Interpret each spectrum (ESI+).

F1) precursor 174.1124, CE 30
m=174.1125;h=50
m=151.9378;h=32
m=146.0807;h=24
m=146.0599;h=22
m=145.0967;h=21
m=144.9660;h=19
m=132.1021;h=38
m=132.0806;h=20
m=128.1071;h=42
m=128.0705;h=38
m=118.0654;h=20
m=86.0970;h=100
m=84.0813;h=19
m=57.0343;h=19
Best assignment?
Mass differences fit C2H2O to 132.1021, CH2O2 to 128.1071, C2H6O to 128.0705. Candidate ion formulas, none certain: C8H16NO3+ (55% of fragment height). The first would be C8H15NO3 as [M+H]+. Assuming C8H16NO3+: peaks explained: 146.0807 C6H12NO3+, 132.1021 C6H14NO2+, 128.1071 C7H14NO+, 128.0705 C6H10NO2+, 86.0970 C5H12N+, 84.0813 C5H10N+, 57.0343 C3H5O+. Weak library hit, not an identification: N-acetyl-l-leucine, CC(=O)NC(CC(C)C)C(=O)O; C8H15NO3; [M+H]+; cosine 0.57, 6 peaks. The spectrum may be mixed. Eluted at 6.1 min.

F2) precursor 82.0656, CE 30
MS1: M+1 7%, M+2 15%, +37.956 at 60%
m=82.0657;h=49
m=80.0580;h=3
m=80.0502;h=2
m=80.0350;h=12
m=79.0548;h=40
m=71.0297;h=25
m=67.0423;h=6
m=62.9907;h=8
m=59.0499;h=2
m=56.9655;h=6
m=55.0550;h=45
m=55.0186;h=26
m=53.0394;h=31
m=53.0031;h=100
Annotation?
Mass differences fit HCN to 55.0550. Eluted at 5.1 min.

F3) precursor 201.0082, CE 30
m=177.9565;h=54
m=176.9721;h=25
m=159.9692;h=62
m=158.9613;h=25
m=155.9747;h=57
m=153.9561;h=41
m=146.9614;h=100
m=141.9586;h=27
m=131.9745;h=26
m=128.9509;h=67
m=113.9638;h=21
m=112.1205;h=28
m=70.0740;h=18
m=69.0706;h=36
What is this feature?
Likely inorganic or metal-containing ion. The spectrum may be mixed. Eluted at 5.0 min.

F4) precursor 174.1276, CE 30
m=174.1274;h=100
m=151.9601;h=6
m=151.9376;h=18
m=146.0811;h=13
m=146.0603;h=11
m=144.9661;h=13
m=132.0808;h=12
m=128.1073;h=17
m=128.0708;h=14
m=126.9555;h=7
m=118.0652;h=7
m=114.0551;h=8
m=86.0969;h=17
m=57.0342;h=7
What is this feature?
Best ion formula, uncertain: C12H16N+. The spectrum may be mixed. Eluted at 4.9 min.

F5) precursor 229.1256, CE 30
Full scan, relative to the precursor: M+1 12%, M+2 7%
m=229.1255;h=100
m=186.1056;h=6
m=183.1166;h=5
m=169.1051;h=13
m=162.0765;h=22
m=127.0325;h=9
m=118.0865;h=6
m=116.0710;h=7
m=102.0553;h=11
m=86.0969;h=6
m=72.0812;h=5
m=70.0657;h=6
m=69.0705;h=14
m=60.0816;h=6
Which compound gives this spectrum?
Mass differences fit C2H4O2 to 169.1051. By mass alone: 118.0865 C5H12NO2+, 116.0710 C5H10NO2+, 102.0553 C4H8NO2+, 72.0812 C4H10N+, 69.0705 C5H9+. Eluted at 5.9 min.

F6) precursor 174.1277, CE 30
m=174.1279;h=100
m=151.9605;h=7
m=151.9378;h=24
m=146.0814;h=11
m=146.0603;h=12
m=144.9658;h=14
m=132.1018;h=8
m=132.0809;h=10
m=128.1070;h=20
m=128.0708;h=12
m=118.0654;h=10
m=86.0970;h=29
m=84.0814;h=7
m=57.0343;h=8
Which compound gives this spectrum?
Best ion formula, uncertain: C12H16N+. The spectrum may be mixed. Eluted at 5.3 min.

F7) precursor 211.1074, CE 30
m=211.1078;h=100 precursor
m=183.1496;h=6
m=151.0754;h=28 C9H11O2+ (CH4N2O lost)
m=146.9610;h=9
m=128.9509;h=6
m=108.0893;h=6
m=107.0858;h=30 C8H11+
m=105.0703;h=13 C8H9+
m=98.0602;h=5 C5H8NO+
m=86.0969;h=31 C5H12N+
m=86.0604;h=7 C4H8NO+
m=79.0549;h=8 C6H7+
m=70.0658;h=40 C4H8N+
m=60.0816;h=29 C3H10N+
Annotation?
Best ion formula, uncertain: C10H15N2O3+. The spectrum may be mixed. Eluted at 5.7 min.

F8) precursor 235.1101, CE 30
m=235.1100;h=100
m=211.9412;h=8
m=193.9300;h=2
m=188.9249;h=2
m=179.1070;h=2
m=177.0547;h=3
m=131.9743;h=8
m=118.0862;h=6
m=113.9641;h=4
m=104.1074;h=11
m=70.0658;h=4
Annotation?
By mass alone: 118.0862 C5H12NO2+, 104.1074 C5H14NO+, 70.0658 C4H8N+. Eluted at 5.3 min.

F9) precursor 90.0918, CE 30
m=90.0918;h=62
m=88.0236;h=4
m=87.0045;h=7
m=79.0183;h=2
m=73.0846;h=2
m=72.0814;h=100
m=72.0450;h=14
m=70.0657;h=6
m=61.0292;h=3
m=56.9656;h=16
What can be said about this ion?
Mass differences fit H2O to 72.0814. By mass alone: 72.0814 C4H10N+. The spectrum may be mixed. Eluted at 5.0 min.

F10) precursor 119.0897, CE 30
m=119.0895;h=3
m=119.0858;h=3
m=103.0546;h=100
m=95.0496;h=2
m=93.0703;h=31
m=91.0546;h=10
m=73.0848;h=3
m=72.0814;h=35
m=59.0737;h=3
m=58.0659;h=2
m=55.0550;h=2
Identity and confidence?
No annotation. The spectrum may be mixed. Eluted at 5.7 min.

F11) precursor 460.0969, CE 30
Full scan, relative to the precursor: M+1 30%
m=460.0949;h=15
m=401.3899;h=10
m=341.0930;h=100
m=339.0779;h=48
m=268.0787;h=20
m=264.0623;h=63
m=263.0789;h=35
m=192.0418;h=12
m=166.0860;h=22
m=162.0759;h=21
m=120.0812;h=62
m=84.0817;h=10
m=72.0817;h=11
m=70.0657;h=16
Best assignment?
By mass alone: 120.0812 C8H10N+, 70.0657 C4H8N+. Eluted at 5.7 min.

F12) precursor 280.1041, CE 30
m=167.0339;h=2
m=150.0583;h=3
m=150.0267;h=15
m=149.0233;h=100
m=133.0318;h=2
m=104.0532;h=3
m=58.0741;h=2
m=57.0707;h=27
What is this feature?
Unknown. The spectrum may be mixed. Eluted at 5.7 min.

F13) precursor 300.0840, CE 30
m=203.1106;h=5
m=202.1074;h=100 C9H16NO4+ (H3PO4 lost)
m=184.0970;h=9
m=142.0864;h=6 C7H12NO2+
m=124.0757;h=3
m=116.0342;h=5 C4H6NO3+
m=100.0398;h=4
Best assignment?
Tentatively Phosphopantothenic acid, CC(C)(COP(=O)(O)O)C(O)C(=O)NCCC(=O)O (C9H18NO8P, [M+H]+). Likely class: Carboxylic acids and derivatives. Eluted at 4.5 min.
Possible structures for C9H18NO8P [M+H]+ (probability): Phosphopantothenic acid, CC(C)(COP(=O)(O)O)C(O)C(=O)NCCC(=O)O 0.68; something else 0.32

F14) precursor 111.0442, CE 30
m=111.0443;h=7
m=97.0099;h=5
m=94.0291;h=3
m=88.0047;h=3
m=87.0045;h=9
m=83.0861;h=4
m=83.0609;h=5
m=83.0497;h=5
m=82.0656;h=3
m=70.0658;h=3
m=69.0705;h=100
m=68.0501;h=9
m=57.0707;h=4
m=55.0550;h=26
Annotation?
Ion C6H7O2+, likely [M+H]+ of C6H6O2; structure open. Much of the strong signal is not assigned to this ion. The spectrum may be mixed. Eluted at 4.6 min.

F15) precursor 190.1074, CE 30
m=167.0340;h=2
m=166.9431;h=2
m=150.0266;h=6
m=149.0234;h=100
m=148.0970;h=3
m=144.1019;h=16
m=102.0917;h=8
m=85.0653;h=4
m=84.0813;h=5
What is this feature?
Composition C8H16NO4+; not identified further. Much of the strong signal is not assigned to this ion. The spectrum may be mixed. Eluted at 5.6 min.

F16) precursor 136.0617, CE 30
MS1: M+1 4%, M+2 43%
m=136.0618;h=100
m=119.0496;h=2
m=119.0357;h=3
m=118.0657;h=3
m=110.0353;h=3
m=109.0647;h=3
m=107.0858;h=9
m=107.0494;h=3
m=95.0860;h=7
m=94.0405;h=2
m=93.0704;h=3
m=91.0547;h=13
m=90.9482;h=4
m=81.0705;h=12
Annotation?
Best ion formula, uncertain: C5H6N5+. Eluted at 4.8 min.

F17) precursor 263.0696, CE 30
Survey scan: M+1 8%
m=199.0546;h=8 C8H11N2O2S+ (CH2O2 + H2O lost)
m=170.0271;h=33 C7H8NO2S+ (C2H7NO3 lost)
m=162.0226;h=3
m=160.0610;h=7 C6H10NO4+
m=160.0429;h=18 C6H10NO2S+
m=143.0356;h=4
m=142.0322;h=100 C6H8NOS+
m=125.0602;h=3
m=122.0273;h=4
m=112.0765;h=10 C6H10NO+
m=102.0556;h=6 C4H8NO2+
m=85.0291;h=21 C4H5O2+
m=84.0451;h=4
m=58.0660;h=21 C3H8N+
Which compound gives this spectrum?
Ion C9H15N2O5S+, likely [M+H]+ of C9H14N2O5S; structure open. Likely class: Carboxylic acids and derivatives. Eluted at 5.5 min.
Possible structures for C9H14N2O5S [M+H]+ (probability): O=CCCC(=O)NC(CS)C(=O)NCC(=O)O (in silico) 0.20; something else 0.80

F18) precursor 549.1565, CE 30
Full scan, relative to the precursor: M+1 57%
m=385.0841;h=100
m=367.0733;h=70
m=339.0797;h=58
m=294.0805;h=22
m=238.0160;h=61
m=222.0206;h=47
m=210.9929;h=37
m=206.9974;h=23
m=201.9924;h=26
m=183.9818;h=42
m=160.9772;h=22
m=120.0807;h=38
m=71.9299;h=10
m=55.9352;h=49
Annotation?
By mass alone: 120.0807 C8H10N+. Eluted at 5.8 min.

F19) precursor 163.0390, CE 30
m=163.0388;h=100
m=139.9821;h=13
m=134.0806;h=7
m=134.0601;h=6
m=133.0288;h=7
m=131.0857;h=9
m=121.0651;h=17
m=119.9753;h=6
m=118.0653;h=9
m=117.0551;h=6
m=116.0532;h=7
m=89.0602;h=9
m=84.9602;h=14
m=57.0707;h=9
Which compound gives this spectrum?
Mass differences fit CH2O to 133.0288. By mass alone: 89.0602 C4H9O2+. The spectrum may be mixed. Eluted at 4.8 min.

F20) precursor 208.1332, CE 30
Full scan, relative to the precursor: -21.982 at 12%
m=208.1327;h=93 precursor
m=184.9695;h=15
m=181.0976;h=10
m=162.0912;h=11 C10H12NO+ (C2H6O lost)
m=151.0283;h=15
m=149.0597;h=100 C9H9O2+ (C3H9N lost)
m=143.9967;h=21
m=123.0807;h=10 C8H11O+ (C4H7NO lost)
m=120.0810;h=14 C8H10N+ (C4H8O2 lost)
m=102.9707;h=10
m=84.9602;h=41
m=70.0657;h=10 C4H8N+
m=60.0816;h=9 C3H10N+
m=58.0660;h=14 C3H8N+
Annotation?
Best ion formula, uncertain: C12H18NO2+. Eluted at 5.4 min.

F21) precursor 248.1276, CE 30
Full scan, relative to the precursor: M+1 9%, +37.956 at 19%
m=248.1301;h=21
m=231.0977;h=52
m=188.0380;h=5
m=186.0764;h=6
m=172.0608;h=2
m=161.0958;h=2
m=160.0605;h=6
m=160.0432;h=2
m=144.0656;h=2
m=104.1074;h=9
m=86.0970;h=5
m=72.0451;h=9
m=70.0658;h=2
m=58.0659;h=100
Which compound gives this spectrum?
By mass alone: 104.1074 C5H14NO+, 72.0451 C3H6NO+. Eluted at 5.2 min.

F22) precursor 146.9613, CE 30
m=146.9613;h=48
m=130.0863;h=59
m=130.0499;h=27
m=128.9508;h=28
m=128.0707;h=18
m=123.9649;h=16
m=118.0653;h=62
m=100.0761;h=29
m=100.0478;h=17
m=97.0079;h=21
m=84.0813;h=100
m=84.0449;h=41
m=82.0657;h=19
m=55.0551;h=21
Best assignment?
Not annotated. The spectrum may be mixed. Eluted at 5.7 min.

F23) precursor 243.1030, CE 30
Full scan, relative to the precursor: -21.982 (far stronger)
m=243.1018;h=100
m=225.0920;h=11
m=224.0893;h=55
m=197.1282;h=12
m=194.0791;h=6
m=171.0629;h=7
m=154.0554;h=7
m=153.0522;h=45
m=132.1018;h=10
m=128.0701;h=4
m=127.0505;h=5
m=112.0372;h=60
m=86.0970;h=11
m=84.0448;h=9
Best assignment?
Likely pantothenic acid, CC(C)(CO)C(O)C(=O)NCCC(=O)O (C9H17NO5, [M+Na]+). The selected precursor is its M+1 isotope peak. Eluted at 6.0 min.

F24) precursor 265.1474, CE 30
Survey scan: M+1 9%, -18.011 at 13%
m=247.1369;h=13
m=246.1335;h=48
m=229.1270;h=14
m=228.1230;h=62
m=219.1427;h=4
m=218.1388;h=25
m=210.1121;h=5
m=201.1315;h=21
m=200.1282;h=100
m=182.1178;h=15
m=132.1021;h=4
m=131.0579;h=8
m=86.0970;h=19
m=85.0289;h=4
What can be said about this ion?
Ion C11H22NO6+, likely [M+H]+ of C11H21NO6; structure open. Likely class: Carboxylic acids and derivatives. The selected precursor is its M+1 isotope peak. Eluted at 4.6 min.

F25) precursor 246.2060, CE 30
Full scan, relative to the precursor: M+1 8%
m=246.2063;h=43 precursor
m=212.0921;h=5
m=201.1235;h=12
m=187.1328;h=6 C10H19O3+ (C3H9N lost)
m=169.1223;h=100 C10H17O2+ (C3H11NO lost)
m=166.0860;h=10
m=151.1120;h=13 C10H15O+ (C3H13NO2 lost)
m=132.1019;h=13 C6H14NO2+
m=104.1074;h=8 C5H14NO+
m=102.0916;h=12 C5H12NO+
m=88.0398;h=7 C3H6NO2+
m=86.0969;h=18 C5H12N+
m=60.0815;h=10 C3H10N+
m=57.0707;h=16 C4H9+
Best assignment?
Best ion formula, uncertain: C13H28NO3+. Eluted at 6.1 min.

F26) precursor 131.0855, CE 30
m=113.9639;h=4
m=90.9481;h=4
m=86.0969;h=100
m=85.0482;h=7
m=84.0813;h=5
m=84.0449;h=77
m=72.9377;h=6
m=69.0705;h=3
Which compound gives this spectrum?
No confident match or formula. The spectrum may be mixed. Eluted at 4.6 min.

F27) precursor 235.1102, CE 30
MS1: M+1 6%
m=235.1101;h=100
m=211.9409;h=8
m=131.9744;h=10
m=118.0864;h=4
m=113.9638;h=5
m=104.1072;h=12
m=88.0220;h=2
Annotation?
By mass alone: 118.0864 C5H12NO2+, 104.1072 C5H14NO+. Eluted at 4.9 min.

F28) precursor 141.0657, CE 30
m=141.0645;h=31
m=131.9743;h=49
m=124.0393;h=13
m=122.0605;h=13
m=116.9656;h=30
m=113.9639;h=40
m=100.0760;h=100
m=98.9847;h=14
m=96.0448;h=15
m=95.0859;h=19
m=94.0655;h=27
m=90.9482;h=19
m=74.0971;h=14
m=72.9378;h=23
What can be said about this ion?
Ion C6H9N2O2+, likely [M+H]+ of C6H8N2O2; structure open. Much of the strong signal is not assigned to this ion. The spectrum may be mixed. Eluted at 4.6 min.

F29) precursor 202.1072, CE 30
m=202.1077;h=100 precursor
m=184.0968;h=18 C9H14NO3+ (H2O lost)
m=178.9575;h=21
m=177.9562;h=17
m=156.9744;h=21
m=156.0652;h=18 C7H10NO3+ (C2H6O lost)
m=156.0387;h=18
m=155.9748;h=18
m=128.0706;h=15 C6H10NO2+ (C3H6O2 lost)
m=122.0606;h=19 C7H8NO+ (C2H8O3 lost)
m=102.0917;h=16 C5H12NO+
m=100.1125;h=18 C6H14N+
m=86.0970;h=17 C5H12N+
m=84.0450;h=30 C4H6NO+
What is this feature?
Ion C9H16NO4+, likely [M+H]+ of C9H15NO4; structure open. The spectrum may be mixed. Eluted at 4.4 min.

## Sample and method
Sample origin: Mus musculus
Mass spectrometer: Thermo Q Exactive Orbitrap
Study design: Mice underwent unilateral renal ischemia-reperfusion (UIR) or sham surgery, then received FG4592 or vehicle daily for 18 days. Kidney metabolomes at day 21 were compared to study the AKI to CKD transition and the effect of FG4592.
Treatment: sham surgery
Time: day 21 after surgery
Material: kidney
Method: positive mode
Strain: C57BL/6
Data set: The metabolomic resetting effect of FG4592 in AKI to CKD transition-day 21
